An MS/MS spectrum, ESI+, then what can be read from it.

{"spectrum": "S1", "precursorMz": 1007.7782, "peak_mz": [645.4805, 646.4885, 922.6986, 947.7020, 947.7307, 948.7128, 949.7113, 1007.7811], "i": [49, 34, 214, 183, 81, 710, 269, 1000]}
Tentative composition C65H103N2O6+. This ion alone may not settle the call. (p = 0.72). It comes off at 585 s.
Assigned peaks: 645.4805 C45H61N2O+ | 922.6986 C60H92NO6+ (loss of C5H11N) | 947.7020 C62H93NO6+• | 947.7307 C62H95N2O5+ (loss of C3H8O) | 948.7128 C62H94NO6+ (loss of C3H9N) | 1007.7811 precursor

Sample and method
Species: Homo sapiens
Material: plasma
Method: QTOF positive mode
Study: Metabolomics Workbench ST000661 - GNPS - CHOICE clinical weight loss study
